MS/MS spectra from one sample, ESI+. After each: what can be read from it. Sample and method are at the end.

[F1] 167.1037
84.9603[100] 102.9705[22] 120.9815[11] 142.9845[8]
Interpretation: Reads as inorganic or metal-containing ion. (p = 0.80). Retention 3.0 min.

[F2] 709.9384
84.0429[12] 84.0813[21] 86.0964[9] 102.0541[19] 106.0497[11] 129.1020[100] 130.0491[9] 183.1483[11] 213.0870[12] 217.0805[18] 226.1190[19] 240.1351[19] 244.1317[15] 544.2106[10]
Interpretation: Unknown. Retention 3.0 min.

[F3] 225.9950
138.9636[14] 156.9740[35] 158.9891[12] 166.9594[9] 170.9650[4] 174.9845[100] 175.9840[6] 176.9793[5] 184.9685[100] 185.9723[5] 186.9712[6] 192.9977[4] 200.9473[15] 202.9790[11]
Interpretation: Reads as inorganic or metal-containing ion. (p = 0.80). Retention 3.1 min.

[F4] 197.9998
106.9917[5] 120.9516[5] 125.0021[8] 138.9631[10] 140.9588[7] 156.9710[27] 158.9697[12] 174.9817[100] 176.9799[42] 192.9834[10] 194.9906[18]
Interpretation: Reads as inorganic or metal-containing ion. (p = 0.80). Retention 3.1 min.

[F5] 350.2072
81.0716[15] 84.0832[9] 99.0439[18] [C5H7O2+] 102.0917[13] [C5H12NO+] 123.1165[26] [C9H15+] 145.0485[73] [C6H9O4+] 159.0639[22] 202.1068[100] [C9H16NO4+] 203.1095[16] 216.1195[24] 243.1463[12] 247.9341[12] 290.8963[10] 329.8851[12]
Interpretation: C18H28N3O4+; most likely C18H27N3O4 as [M+H]+. No structure assigned. This scan alone may not settle the call. (p = 0.75). Retention 3.2 min.
Structure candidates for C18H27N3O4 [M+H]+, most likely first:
- Leu-Ala-Phe, CC(C)CC(N)C(=O)NC(C)C(=O)NC(Cc1ccccc1)C(=O)O (0.06)
- Phe-Ala-Ile, CCC(C)C(NC(=O)C(C)NC(=O)C(N)Cc1ccccc1)C(=O)O (0.06)
- Phe-Ile-Ala, CCC(C)C(NC(=O)C(N)Cc1ccccc1)C(=O)NC(C)C(=O)O (0.04)
- Ala-Phe-Leu, CC(C)CC(NC(=O)C(Cc1ccccc1)NC(=O)C(C)N)C(=O)O (0.04)
- Phe-Leu-Ala, CC(C)CC(NC(=O)C(N)Cc1ccccc1)C(=O)NC(C)C(=O)O (0.04)
- other (0.76)

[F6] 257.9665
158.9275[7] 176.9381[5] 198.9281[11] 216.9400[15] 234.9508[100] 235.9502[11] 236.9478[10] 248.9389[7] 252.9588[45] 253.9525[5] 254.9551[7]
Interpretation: Reads as inorganic or metal-containing ion. (p = 0.80). Retention 3.2 min.

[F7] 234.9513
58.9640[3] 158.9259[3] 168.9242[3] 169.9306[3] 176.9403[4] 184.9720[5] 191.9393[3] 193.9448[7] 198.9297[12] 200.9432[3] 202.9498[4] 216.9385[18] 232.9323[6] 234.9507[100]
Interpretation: Reads as inorganic or metal-containing ion. (p = 0.80). Retention 3.2 min.

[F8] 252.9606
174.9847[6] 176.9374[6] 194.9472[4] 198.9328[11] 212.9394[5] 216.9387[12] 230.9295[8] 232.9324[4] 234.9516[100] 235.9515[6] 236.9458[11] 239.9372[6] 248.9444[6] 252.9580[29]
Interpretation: Reads as inorganic or metal-containing ion. (p = 0.80). Retention 3.3 min.

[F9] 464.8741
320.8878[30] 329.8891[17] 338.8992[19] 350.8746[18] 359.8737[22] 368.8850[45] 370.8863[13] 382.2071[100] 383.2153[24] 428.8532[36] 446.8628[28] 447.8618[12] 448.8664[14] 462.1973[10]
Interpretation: Reads as inorganic or metal-containing ion. (p = 0.80). Retention 3.3 min.

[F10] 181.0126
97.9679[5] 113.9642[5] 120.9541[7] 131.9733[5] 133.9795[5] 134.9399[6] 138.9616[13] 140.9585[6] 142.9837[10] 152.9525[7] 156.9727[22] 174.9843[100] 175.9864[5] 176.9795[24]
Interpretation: Reads as inorganic or metal-containing ion. (p = 0.80). Retention 3.3 min.

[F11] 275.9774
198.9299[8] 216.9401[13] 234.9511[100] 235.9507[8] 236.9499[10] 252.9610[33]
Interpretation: Reads as inorganic or metal-containing ion. (p = 0.80). Retention 3.4 min.

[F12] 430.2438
81.0709[5] 84.0826[4] 99.0442[7] [C5H7O2+] 102.0911[7] [C5H12NO+] 115.0380[11] [C5H7O3+ (piece *C(=O)CCC(=O)OC)] 123.1164[20] [C9H15+] 159.0643[35] [C7H11O4+ (piece *CCOC(=O)CCC(=O)OC)] 216.1228[100] [C10H18NO4+] 217.1240[11] 242.1376[8] [C12H20NO4+] 430.2383[8] [C21H36NO8+ precursor]
Interpretation: [M+H]+ of C21H35NO8, probably COC(=O)CCC(=O)OCCN1C(C)(C)CC(OC(=O)CCC(=O)OC)CC1(C)C. Class: Carboxylic acids and derivatives. (p = 0.78). Retention 3.4 min.
Structure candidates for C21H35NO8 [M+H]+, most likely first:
- COC(=O)CCC(=O)OCCN1C(C)(C)CC(OC(=O)CCC(=O)OC)CC1(C)C (0.78)
- other (0.22)

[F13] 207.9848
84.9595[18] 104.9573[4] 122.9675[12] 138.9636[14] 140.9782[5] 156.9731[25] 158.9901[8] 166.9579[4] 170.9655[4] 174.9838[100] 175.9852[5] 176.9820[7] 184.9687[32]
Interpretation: Reads as inorganic or metal-containing ion. (p = 0.80). Retention 3.5 min.

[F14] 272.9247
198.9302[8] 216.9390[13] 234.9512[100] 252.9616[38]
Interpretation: Reads as inorganic or metal-containing ion. (p = 0.80). Retention 3.5 min.

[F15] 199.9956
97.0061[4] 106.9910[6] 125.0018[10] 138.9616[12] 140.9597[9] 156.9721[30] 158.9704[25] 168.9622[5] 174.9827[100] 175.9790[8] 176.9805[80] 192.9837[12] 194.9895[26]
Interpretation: Reads as inorganic or metal-containing ion. (p = 0.80). Retention 3.6 min.

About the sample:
Organism or sample type: Mus musculus
Acquired on: impact
Preparation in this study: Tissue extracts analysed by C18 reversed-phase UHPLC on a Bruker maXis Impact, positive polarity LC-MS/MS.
Method: C18 RP-UHPLC positive maXis Impact
Material: vagina
Treatment: Candida colonization
